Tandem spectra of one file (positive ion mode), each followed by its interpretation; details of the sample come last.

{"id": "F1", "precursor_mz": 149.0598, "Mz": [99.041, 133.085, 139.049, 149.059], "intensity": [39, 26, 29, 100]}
Ion formula probably C9H9O2+. RT 2.2 min.

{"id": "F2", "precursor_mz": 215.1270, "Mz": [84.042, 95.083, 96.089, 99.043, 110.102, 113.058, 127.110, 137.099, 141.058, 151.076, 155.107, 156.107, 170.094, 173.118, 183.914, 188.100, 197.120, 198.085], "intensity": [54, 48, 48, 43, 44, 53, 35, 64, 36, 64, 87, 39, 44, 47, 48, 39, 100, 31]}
Ion formula probably C11H19O4+. This scan alone may not settle the call. Some main peaks are unassigned, so the spectrum may be mixed. RT 3.7 min.

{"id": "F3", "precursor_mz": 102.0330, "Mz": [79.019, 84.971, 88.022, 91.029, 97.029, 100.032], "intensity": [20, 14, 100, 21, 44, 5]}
No confident formula. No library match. RT 2.9 min.

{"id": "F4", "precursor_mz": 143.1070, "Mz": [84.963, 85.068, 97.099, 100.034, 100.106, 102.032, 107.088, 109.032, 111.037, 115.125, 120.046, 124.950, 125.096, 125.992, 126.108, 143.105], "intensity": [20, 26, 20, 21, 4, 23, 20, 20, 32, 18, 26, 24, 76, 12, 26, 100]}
Precursor loses H2O to 125.096. The ion is C8H15O2+. RT 1.7 min.

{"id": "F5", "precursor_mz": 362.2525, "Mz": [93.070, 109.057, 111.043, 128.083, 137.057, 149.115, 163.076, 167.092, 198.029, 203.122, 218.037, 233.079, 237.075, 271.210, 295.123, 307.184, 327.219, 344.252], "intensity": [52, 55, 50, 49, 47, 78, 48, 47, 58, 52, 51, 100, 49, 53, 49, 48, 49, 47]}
Ion formula probably C18H36NO6+. This scan alone may not settle the call. Some main peaks are unassigned, so the spectrum may be mixed. RT 3.4 min.

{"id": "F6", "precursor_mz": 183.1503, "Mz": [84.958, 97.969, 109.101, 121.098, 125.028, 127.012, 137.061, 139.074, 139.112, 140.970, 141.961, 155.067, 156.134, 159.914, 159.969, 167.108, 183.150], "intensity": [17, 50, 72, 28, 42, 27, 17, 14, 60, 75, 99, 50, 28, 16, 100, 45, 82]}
Ion formula probably C10H19N2O+. This scan alone may not settle the call. Some main peaks are unassigned, so the spectrum may be mixed. RT 3.8 min.

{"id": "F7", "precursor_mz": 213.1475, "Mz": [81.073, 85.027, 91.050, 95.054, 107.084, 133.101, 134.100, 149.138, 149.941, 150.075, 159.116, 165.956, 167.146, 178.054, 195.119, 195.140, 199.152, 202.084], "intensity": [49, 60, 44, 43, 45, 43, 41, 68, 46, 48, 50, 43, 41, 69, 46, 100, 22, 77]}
Precursor loses 3 H2O to 159.116. No confident formula. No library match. RT 4.3 min.

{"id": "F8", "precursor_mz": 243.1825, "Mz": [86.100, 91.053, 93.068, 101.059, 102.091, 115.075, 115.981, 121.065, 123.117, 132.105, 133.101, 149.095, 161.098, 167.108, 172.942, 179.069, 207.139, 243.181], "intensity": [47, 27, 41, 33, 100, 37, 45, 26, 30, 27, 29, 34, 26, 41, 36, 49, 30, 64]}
Low-mass fragments fit 133.101 C10H13+, 123.117 C9H15+. No confident formula. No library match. RT 2.1 min.

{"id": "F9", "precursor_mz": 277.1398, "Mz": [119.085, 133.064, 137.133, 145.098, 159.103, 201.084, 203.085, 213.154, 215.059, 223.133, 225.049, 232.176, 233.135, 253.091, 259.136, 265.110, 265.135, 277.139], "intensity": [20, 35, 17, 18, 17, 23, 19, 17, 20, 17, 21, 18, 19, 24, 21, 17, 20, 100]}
Precursor loses C5H8O4 to 145.098. Low-mass fragments fit 145.098 C6H13N2O2+, 137.133 C10H17+, 119.085 C9H11+. No confident formula. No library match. RT 5.1 min.

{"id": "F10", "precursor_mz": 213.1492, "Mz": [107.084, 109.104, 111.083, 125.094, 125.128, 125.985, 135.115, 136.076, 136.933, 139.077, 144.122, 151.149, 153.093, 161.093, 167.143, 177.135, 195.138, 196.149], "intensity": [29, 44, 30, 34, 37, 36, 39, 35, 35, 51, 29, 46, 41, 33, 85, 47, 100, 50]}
Precursor loses H2O to 195.138, CH2O2 to 167.143. Ion C12H21O3+, likely [M+H]+ of C12H20O3; structure open. Some main peaks are unassigned, so the spectrum may be mixed. RT 5.1 min.

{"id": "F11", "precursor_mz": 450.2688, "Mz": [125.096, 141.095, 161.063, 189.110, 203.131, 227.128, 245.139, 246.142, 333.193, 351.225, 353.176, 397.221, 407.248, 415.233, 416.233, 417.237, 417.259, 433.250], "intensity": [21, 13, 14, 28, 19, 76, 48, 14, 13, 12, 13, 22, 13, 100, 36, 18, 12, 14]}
The ion is C21H40NO9+. This scan alone may not settle the call. RT 4.5 min.

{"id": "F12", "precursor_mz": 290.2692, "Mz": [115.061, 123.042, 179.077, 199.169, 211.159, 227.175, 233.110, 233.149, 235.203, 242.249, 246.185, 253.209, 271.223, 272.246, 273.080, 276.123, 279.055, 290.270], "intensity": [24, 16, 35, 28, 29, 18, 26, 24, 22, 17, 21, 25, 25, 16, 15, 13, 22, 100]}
Ion formula probably C16H36NO3+. Another ion of the same compound would help confirm this. Some main peaks are unassigned, so the spectrum may be mixed. RT 4.9 min.

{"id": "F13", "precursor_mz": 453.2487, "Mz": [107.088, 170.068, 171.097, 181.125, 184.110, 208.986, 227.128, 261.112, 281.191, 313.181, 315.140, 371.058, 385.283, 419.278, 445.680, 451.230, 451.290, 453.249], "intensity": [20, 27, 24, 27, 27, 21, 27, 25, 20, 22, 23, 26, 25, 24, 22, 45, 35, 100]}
Ion formula probably C24H37O8+. Some main peaks are unassigned, so the spectrum may be mixed. RT 4.9 min.

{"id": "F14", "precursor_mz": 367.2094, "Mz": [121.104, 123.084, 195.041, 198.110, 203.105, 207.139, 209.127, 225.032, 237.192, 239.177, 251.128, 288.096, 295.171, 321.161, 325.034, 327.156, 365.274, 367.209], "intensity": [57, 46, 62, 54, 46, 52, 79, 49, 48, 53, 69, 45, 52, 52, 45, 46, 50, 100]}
Ion formula probably C18H32NaO6+. This spectrum alone may not be enough to confirm it. Some main peaks are unassigned, so the spectrum may be mixed. RT 4.1 min.

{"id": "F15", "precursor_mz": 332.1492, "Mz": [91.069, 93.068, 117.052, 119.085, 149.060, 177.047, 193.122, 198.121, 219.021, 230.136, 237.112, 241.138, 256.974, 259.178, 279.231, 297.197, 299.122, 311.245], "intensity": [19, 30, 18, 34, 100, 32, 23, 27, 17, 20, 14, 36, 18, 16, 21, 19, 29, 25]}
Ion formula probably C18H22NO5+. Some main peaks are unassigned, so the spectrum may be mixed. RT 4.7 min.

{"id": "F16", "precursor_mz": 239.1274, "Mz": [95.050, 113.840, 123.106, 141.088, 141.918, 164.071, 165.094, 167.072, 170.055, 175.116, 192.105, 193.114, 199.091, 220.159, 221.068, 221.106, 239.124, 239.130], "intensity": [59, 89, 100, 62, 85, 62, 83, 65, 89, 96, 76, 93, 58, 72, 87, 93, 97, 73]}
Low-mass fragments fit 170.055 C6H8N3O3+, 95.050 C6H7O+. No confident formula. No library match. RT 2.7 min.

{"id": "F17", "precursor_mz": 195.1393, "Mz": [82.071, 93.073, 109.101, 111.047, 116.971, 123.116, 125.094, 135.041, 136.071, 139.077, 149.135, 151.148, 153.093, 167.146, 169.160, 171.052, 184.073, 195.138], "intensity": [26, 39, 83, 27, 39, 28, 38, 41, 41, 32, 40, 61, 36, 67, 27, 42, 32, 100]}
Precursor loses C3H6 to 153.093, CO2 to 151.148, C4H8 to 139.077. Low-mass fragments fit 151.148 C11H19+, 123.116 C9H15+, 109.101 C8H13+. No confident formula. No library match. RT 5.1 min.

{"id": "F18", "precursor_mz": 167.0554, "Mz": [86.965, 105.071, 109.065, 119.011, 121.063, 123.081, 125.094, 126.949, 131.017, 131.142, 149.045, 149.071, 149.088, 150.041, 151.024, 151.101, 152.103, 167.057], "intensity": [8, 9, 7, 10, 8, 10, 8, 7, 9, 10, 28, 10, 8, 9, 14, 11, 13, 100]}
Precursor loses H2O to 149.045. No confident formula. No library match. RT 3.0 min.

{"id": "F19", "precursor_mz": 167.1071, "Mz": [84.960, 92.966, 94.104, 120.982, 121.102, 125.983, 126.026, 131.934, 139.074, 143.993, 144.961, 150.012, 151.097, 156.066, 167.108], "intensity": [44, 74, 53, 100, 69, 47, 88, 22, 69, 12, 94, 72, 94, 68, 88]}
Precursor loses CH2O2 to 121.102. Ion formula probably C10H15O2+. This spectrum alone may not be enough to confirm it. Some main peaks are unassigned, so the spectrum may be mixed. RT 1.2 min.

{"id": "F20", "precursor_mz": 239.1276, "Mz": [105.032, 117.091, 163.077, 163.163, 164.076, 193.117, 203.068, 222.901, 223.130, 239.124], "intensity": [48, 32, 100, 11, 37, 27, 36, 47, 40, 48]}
Ion formula probably C13H19O4+. Some main peaks are unassigned, so the spectrum may be mixed. RT 1.3 min.

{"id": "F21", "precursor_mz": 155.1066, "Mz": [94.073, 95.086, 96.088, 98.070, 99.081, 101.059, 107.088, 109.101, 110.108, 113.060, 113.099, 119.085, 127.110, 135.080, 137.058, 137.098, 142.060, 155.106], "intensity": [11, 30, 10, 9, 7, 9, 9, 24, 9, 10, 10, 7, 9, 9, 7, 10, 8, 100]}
Precursor loses CO to 127.110, C3H6 to 113.060, CH2O2 to 109.101, C2H4O2 to 95.086. The ion is C9H15O2+. RT 3.9 min.

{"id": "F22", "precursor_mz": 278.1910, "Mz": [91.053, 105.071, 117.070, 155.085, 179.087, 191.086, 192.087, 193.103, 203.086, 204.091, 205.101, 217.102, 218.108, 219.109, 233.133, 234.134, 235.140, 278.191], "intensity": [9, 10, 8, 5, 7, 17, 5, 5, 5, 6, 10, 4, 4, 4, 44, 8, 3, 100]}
Precursor loses C2H7N to 233.133. The ion is C20H24N+. This scan alone may not settle the call. Estimated probability 0.92. RT 4.1 min.

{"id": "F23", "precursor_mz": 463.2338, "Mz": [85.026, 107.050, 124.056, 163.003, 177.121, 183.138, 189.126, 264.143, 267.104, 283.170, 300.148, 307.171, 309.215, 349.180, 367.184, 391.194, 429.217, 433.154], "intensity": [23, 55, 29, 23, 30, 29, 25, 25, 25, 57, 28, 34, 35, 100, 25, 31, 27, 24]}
Precursor loses C6H12O6 to 283.170. The ion is C25H35O8+. This scan alone may not settle the call. Some main peaks are unassigned, so the spectrum may be mixed. RT 3.7 min.

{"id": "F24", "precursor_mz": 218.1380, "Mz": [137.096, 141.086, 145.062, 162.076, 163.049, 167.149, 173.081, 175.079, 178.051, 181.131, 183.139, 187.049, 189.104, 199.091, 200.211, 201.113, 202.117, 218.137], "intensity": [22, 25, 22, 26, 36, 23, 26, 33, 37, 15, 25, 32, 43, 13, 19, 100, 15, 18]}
Precursor loses C2H7N to 173.081, C4H8 to 162.076. No confident formula. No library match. RT 3.5 min.

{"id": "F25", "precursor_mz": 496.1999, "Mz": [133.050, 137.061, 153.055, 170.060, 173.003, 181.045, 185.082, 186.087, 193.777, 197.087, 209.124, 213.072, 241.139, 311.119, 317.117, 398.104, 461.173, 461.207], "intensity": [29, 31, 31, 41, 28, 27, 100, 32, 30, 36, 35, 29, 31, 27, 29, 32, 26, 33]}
Low-mass fragments fit 153.055 C8H9O3+, 133.050 C5H9O4+. No confident formula. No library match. RT 2.2 min.

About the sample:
Species: Homo sapiens
MS platform: maXis
Study design: Skin swabs from a single volunteer were collected at psoriasis lesions and at nearby healthy skin to compare skin metabolites. The design is a pilot observational comparison of lesional versus healthy skin, with blanks and empty swabs.
This injection: material: skin swab; extract: ethanol-water (1:1); method: C18 reverse phase, ESI positive, maXis; clinical group: healthy
Title: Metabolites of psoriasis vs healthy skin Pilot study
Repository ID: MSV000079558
